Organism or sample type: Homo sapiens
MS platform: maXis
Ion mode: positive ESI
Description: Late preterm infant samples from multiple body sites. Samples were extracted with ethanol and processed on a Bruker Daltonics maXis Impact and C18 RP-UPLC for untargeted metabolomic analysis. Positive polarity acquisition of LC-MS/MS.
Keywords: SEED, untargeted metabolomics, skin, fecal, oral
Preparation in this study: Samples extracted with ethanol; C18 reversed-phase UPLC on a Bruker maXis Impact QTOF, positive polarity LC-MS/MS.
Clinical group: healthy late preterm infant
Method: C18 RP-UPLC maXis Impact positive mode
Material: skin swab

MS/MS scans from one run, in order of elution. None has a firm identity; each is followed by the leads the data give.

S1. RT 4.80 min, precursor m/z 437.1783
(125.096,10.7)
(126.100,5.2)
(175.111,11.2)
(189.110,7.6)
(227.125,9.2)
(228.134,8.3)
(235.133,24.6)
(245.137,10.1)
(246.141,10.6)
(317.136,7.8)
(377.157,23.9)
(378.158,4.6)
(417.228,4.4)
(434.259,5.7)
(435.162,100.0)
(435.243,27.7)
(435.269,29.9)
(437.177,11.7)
Ion C20H30NaO9+, likely [M+Na]+ of C20H30O9; structure open.

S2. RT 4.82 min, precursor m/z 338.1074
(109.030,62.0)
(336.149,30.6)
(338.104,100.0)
Tentatively Diethylene glycol dibenzoate, O=C(OCCOCCOC(=O)c1ccccc1)c1ccccc1 (C18H18O5, [M+Na]+). The selected precursor is its M+1 isotope peak. Estimated probability 0.62.

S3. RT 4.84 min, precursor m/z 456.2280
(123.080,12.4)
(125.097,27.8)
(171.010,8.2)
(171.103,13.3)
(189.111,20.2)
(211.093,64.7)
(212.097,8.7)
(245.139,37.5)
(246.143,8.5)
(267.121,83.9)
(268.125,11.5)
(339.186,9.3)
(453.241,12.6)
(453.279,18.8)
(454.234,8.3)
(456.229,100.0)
Ion formula probably C21H36NaO9+.

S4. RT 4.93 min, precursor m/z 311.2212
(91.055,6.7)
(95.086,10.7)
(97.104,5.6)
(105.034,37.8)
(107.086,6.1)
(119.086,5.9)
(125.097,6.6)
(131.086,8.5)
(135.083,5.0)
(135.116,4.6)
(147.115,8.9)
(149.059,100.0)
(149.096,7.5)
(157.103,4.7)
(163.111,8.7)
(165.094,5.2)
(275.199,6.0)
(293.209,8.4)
Ion C18H31O4+, likely [M+H]+ of C18H30O4; structure open. Estimated probability 0.74.
Peak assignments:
m/z 91.055 C7H7+
m/z 95.086 C7H11+
m/z 105.034 C7H5O+
m/z 107.086 C8H11+
m/z 119.086 C9H11+ loss of C9H20O4
m/z 125.097 C8H13O+ loss of C10H18O3
m/z 131.086 C10H11+ loss of C8H20O4
m/z 135.116 C10H15+ loss of C8H16O4
m/z 149.059 C9H9O2+ loss of C9H22O2
m/z 149.096 C10H13O+ loss of C8H18O3
m/z 163.111 C11H15O+ loss of C7H16O3
m/z 275.199 C18H27O2+ loss of 2 H2O
m/z 293.209 C18H29O3+ loss of H2O

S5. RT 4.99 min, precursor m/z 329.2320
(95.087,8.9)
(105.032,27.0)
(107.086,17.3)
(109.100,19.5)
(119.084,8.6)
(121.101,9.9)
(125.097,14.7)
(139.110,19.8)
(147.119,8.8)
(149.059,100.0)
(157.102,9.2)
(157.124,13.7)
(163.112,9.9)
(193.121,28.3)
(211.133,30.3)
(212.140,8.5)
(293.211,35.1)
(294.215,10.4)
Tentatively the lipid FA 18:2;O3 (C18H32O5, [M+H]+). Estimated probability 0.57.
Peak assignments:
m/z 95.087 C7H11+
m/z 105.032 C7H5O+
m/z 107.086 C8H11+
m/z 109.100 C8H13+
m/z 121.101 C9H13+
m/z 125.097 C8H13O+
m/z 139.110 C9H15O+ loss of C9H18O4
m/z 149.059 C9H9O2+ loss of C9H24O3
m/z 157.102 C12H13+ loss of C6H20O5
m/z 157.124 C9H17O2+ loss of C9H16O3
m/z 163.112 C11H15O+ loss of C7H18O4
m/z 211.133 C12H19O3+ loss of C6H14O2
m/z 293.211 C18H29O3+ loss of 2 H2O

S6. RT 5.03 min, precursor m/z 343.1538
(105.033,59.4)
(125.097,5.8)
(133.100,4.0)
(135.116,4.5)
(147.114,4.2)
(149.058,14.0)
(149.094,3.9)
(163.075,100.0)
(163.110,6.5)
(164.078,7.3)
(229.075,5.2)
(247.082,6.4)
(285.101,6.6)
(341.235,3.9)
Tentatively Di(propylene glycol) dibenzoate, CC(COCC(C)OC(=O)c1ccccc1)OC(=O)c1ccccc1 (C20H22O5, [M+H]+). Likely class: Benzene and substituted derivatives. Estimated probability 0.59.
Possible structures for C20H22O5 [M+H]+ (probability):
Di(propylene glycol) dibenzoate, CC(COCC(C)OC(=O)c1ccccc1)OC(=O)c1ccccc1, p=59%
2-(2-benzoyloxypropoxy)propyl benzoate, CC(COC(=O)c1ccccc1)OCC(C)OC(=O)c1ccccc1, p=11%
3-(3-benzoyloxypropoxy)propyl benzoate, O=C(OCCCOCCCOC(=O)c1ccccc1)c1ccccc1, p=10%
2-(1-benzoyloxypropan-2-yloxy)propyl benzoate, CC(COC(=O)c1ccccc1)OC(C)COC(=O)c1ccccc1, p=9%
not listed, p=11%
Peak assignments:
m/z 105.033 C7H5O+
m/z 125.097 C8H13O+
m/z 133.100 C10H13+
m/z 135.116 C10H15+
m/z 149.058 C9H9O2+ loss of C11H14O3
m/z 163.075 C10H11O2+ loss of C10H12O3

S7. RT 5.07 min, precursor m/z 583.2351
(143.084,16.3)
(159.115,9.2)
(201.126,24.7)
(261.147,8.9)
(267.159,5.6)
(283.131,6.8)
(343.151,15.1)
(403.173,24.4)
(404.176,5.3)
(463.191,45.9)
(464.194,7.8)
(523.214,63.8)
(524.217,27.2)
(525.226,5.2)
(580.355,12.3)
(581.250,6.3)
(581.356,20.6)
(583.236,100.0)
Ion C26H40NaO13+, likely [M+Na]+ of C26H40O13; structure open. Estimated probability 0.71.
Peak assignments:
m/z 343.151 C18H24NaO5+
m/z 403.173 C20H28NaO7+ loss of C6H12O6
m/z 463.191 C22H32NaO9+ loss of C4H8O4
m/z 523.214 C24H36NaO11+ loss of C2H4O2
m/z 525.226 C24H38NaO11+ loss of C2H2O2
m/z 583.236 precursor

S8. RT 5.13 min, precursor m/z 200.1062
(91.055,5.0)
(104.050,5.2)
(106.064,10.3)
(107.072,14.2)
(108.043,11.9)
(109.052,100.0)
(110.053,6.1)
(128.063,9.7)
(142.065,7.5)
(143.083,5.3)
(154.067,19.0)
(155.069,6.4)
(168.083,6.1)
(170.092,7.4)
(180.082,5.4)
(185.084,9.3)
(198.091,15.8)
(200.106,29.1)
Ion C13H14NO+, likely [M+H]+ of C13H13NO; structure open. Likely class: Benzene and substituted derivatives. Estimated probability 0.99.
Possible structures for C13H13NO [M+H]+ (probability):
4-(2-methylanilino)phenol, Cc1ccccc1Nc1ccc(O)cc1, p=21%
not listed, p=79%
Peak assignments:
m/z 91.055 C7H7+ loss of C6H7NO
m/z 104.050 C7H6N+ loss of C6H8O
m/z 106.064 C7H8N+ loss of C6H6O
m/z 108.043 C6H6NO+ loss of C7H8
m/z 142.065 C10H8N+ loss of C3H6O
m/z 154.067 C11H8N+ loss of C2H6O
m/z 168.083 C12H10N+ loss of CH4O
m/z 200.106 precursor

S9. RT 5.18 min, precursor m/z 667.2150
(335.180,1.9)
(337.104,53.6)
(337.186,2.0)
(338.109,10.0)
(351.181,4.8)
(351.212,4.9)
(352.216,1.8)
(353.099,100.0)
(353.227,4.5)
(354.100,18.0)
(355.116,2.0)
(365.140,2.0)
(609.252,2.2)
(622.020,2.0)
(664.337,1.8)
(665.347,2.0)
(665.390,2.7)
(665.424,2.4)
Candidate ion formulas, none certain: C38H35O11+ (score 0.16, explains 80%). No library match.

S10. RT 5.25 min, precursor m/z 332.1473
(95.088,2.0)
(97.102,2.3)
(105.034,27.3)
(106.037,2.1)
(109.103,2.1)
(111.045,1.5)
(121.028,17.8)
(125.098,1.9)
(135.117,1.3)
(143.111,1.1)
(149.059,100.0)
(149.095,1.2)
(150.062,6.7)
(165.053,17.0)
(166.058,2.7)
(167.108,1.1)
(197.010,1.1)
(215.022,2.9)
Likely Diethylene glycol dibenzoate, O=C(OCCOCCOC(=O)c1ccccc1)c1ccccc1 (C18H18O5, [M+NH4]+). Likely class: Benzene and substituted derivatives. A better scan would help confirm this. Estimated probability 0.82.
Possible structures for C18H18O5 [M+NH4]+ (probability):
Diethylene glycol dibenzoate, O=C(OCCOCCOC(=O)c1ccccc1)c1ccccc1, p=82%
not listed, p=18%
Peak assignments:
m/z 105.034 C7H5O+ benzoyl
m/z 121.028 C7H5O2+ (piece *OC(=O)c1ccccc1)
m/z 149.059 C9H9O2+ (piece *CCOC(=O)c1ccccc1)
m/z 165.053 C9H9O3+ (piece *OCCOC(=O)c1ccccc1)

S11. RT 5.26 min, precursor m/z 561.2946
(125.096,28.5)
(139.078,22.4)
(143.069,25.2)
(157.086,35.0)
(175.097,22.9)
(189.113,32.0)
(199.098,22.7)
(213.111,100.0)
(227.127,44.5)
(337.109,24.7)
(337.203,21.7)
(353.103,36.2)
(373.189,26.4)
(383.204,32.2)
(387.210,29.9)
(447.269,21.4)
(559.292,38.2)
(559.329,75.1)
Ion formula probably C27H45O12+.
Peak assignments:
m/z 125.096 C8H13O+
m/z 143.069 C7H11O3+
m/z 157.086 C8H13O3+
m/z 175.097 C8H15O4+
m/z 189.113 C9H17O4+
m/z 199.098 C10H15O4+
m/z 213.111 C11H17O4+
m/z 227.127 C12H19O4+
m/z 337.203 C19H29O5+
m/z 373.189 C18H29O8+ loss of C9H16O4
m/z 383.204 C20H31O7+ loss of C7H14O5

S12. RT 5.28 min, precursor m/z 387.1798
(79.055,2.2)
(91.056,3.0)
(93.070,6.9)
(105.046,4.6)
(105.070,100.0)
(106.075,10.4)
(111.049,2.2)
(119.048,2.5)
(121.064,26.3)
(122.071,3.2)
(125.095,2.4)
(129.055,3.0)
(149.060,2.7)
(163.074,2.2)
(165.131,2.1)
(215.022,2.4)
Tentatively Cc1ccc(C2OC3COC(c4ccc(C)cc4)OC3C(C(O)CO)O2)cc1 (C22H26O6, [M+H]+). Estimated probability 0.51.
Possible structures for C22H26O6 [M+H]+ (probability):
Cc1ccc(C2OC3COC(c4ccc(C)cc4)OC3C(C(O)CO)O2)cc1, p=51%
Cc1ccc(C2OCC(C3OC(c4ccc(C)cc4)OC3C(O)CO)O2)cc1, p=5%
Cc1ccc(C2OCC(C(O)C(O)C3COC(c4ccc(C)cc4)O3)O2)cc1, p=4%
not listed, p=40%
Peak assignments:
m/z 93.070 C7H9+
m/z 105.070 C8H9+
m/z 121.064 C8H9O+

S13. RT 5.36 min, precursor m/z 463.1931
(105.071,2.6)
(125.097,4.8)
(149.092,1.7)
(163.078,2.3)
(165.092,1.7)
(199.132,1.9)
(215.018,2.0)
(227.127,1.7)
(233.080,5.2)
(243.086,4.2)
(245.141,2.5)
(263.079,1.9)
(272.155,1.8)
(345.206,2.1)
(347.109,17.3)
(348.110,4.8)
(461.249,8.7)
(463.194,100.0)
Ion formula probably C22H32NaO9+. A better scan would help confirm this. Estimated probability 0.79.
Peak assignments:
m/z 105.071 C8H9+
m/z 125.097 C8H13O+
m/z 165.092 C10H13O2+
m/z 245.141 C12H21O5+
m/z 263.079 C10H15O8+
m/z 347.109 C16H20NaO7+ loss of C6H12O2
m/z 463.194 precursor

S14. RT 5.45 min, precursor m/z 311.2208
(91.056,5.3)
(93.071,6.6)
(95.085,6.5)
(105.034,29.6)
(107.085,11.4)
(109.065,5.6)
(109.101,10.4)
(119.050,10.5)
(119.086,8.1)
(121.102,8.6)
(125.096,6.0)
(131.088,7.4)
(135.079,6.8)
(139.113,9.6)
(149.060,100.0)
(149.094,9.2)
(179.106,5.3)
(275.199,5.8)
Ion formula C18H31O4+; adduct and structure open. A better scan would help confirm this. Estimated probability 0.95.
Peak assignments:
m/z 91.056 C7H7+
m/z 93.071 C7H9+
m/z 95.085 C7H11+
m/z 105.034 C7H5O+
m/z 107.085 C8H11+
m/z 109.065 C7H9O+
m/z 109.101 C8H13+
m/z 119.050 C8H7O+ loss of C10H24O3
m/z 119.086 C9H11+ loss of C9H20O4
m/z 121.102 C9H13+ loss of C9H18O4
m/z 125.096 C8H13O+ loss of C10H18O3
m/z 135.079 C9H11O+ loss of C9H20O3
m/z 139.113 C9H15O+ loss of C9H16O3
m/z 149.060 C9H9O2+ loss of C9H22O2
m/z 179.106 C11H15O2+ loss of C7H16O2
m/z 275.199 C18H27O2+ loss of 2 H2O

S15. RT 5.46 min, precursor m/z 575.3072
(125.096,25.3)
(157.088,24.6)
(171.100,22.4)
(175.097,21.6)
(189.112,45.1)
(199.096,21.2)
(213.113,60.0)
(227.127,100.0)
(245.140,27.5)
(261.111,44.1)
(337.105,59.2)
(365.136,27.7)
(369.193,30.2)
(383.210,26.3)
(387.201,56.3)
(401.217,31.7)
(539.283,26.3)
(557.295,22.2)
Ion formula probably C28H47O12+.
Peak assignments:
m/z 125.096 C8H13O+
m/z 171.100 C9H15O3+
m/z 175.097 C8H15O4+
m/z 189.112 C9H17O4+
m/z 199.096 C10H15O4+
m/z 213.113 C11H17O4+
m/z 227.127 C12H19O4+
m/z 245.140 C12H21O5+
m/z 261.111 C15H17O4+
m/z 369.193 C19H29O7+
m/z 383.210 C20H31O7+ loss of C8H16O5
m/z 387.201 C19H31O8+ loss of C9H16O4
m/z 401.217 C20H33O8+ loss of C8H14O4
m/z 539.283 C28H43O10+ loss of 2 H2O
m/z 557.295 C28H45O11+ loss of H2O

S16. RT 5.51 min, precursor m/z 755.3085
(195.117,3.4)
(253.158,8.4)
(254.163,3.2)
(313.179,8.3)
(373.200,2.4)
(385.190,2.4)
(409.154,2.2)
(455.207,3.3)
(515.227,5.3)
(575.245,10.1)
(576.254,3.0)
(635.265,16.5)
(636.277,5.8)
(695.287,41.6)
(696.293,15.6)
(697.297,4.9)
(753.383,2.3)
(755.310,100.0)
Ion formula probably C34H52NaO17+. Estimated probability 0.67.
Peak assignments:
m/z 575.245 C28H40NaO11+ loss of C6H12O6
m/z 695.287 C32H48NaO15+ loss of C2H4O2
m/z 755.310 precursor

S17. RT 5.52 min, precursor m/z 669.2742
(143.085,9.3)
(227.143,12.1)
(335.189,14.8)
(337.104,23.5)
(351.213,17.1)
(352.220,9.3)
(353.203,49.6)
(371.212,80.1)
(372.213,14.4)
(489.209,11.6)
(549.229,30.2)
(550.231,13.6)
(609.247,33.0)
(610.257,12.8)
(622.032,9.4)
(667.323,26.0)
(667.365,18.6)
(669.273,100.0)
Ion C30H46NaO15+, likely [M+Na]+ of C30H46O15; structure open.

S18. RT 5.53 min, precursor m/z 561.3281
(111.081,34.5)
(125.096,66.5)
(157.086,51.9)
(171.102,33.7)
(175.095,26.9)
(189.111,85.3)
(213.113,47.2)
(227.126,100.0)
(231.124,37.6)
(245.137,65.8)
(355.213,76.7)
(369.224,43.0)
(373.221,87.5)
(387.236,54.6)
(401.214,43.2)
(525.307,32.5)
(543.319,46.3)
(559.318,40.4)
Ion formula probably C28H49O11+.
Peak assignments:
m/z 111.081 C7H11O+
m/z 125.096 C8H13O+
m/z 157.086 C8H13O3+
m/z 171.102 C9H15O3+
m/z 175.095 C8H15O4+
m/z 189.111 C9H17O4+
m/z 213.113 C11H17O4+
m/z 227.126 C12H19O4+
m/z 231.124 C11H19O5+
m/z 245.137 C12H21O5+
m/z 355.213 C19H31O6+
m/z 369.224 C20H33O6+ loss of C8H16O5
m/z 373.221 C19H33O7+ loss of C9H16O4
m/z 387.236 C20H35O7+ loss of C8H14O4
m/z 401.214 C20H33O8+ loss of C8H16O3
m/z 525.307 C28H45O9+ loss of 2 H2O
m/z 543.319 C28H47O10+ loss of H2O

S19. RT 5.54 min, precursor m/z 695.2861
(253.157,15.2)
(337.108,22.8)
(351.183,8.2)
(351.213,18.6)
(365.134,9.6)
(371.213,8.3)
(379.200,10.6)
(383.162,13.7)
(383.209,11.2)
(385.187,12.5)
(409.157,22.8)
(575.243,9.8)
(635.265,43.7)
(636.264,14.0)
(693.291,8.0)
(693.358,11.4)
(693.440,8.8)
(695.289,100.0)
Ion C32H48NaO15+, likely [M+Na]+ of C32H48O15; structure open. A better scan would help confirm this. Estimated probability 0.73.
Peak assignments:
m/z 351.183 C19H27O6+
m/z 383.209 C20H31O7+
m/z 409.157 C13H29O14+
m/z 635.265 C30H44NaO13+ loss of C2H4O2
m/z 695.289 precursor

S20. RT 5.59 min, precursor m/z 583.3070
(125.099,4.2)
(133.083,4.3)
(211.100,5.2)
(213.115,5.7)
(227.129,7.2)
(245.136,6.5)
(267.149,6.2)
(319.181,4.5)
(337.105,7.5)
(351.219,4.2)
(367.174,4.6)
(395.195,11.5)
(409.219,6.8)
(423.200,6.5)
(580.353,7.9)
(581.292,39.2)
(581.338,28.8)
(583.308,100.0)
Ion formula probably C28H48NaO11+. A better scan would help confirm this.

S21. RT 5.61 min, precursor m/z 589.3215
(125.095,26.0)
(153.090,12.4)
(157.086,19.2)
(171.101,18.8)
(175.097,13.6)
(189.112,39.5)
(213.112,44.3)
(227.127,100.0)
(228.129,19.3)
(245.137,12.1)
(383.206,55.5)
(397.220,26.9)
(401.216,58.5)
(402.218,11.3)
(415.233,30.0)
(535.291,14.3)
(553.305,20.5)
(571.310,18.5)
Ion formula probably C29H49O12+.
Peak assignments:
m/z 125.095 C8H13O+
m/z 153.090 C9H13O2+
m/z 157.086 C8H13O3+
m/z 171.101 C9H15O3+
m/z 175.097 C8H15O4+
m/z 189.112 C9H17O4+
m/z 213.112 C11H17O4+
m/z 227.127 C12H19O4+
m/z 245.137 C12H21O5+
m/z 383.206 C20H31O7+
m/z 397.220 C21H33O7+ loss of C8H16O5
m/z 401.216 C20H33O8+ loss of C9H16O4
m/z 415.233 C21H35O8+ loss of C8H14O4
m/z 535.291 C29H43O9+ loss of 3 H2O
m/z 553.305 C29H45O10+ loss of 2 H2O
m/z 571.310 C29H47O11+ loss of H2O

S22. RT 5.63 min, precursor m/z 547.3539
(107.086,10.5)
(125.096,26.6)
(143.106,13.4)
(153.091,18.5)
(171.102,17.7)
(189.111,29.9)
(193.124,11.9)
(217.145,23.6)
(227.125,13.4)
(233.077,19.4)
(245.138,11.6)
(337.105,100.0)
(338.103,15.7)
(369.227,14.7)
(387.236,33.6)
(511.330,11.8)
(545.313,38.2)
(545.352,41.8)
Ion formula probably C28H51O10+. A better scan would help confirm this.

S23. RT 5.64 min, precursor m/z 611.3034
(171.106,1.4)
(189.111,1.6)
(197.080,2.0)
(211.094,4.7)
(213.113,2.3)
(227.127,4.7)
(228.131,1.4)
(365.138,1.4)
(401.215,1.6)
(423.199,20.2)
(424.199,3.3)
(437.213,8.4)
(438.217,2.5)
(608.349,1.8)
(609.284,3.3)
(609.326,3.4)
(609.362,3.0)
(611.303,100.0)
Ion formula probably C29H48NaO12+.
Peak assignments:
m/z 189.111 C9H17O4+
m/z 211.094 C9H16NaO4+
m/z 213.113 C11H17O4+
m/z 365.138 C13H26NaO10+
m/z 611.303 precursor

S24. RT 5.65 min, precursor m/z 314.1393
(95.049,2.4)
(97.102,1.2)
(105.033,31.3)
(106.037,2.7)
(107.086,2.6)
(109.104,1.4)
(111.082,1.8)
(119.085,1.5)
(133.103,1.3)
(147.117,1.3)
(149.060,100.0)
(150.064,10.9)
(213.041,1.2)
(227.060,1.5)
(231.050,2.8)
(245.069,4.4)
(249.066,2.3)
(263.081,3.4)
Ion formula C18H20NO4+; adduct and structure open. A better scan would help confirm this. Estimated probability 0.90.
Peak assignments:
m/z 105.033 C7H5O+
m/z 149.060 C9H9O2+ loss of C9H11NO2

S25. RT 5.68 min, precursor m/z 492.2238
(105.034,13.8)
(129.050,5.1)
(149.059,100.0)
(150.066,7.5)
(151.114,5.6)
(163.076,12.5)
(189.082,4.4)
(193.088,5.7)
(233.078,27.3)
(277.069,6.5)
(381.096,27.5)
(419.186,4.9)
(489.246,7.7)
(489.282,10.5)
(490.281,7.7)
Ion C25H34NO9+, likely [M+NH4]+ of C25H30O9; structure open. Likely class: Benzene and substituted derivatives. This ion alone may not settle the call. Estimated probability 0.86.
Peak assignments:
m/z 105.034 C7H5O+
m/z 149.059 C9H9O2+
m/z 163.076 C10H11O2+
m/z 193.088 C11H13O3+
m/z 277.069 C14H13O6+
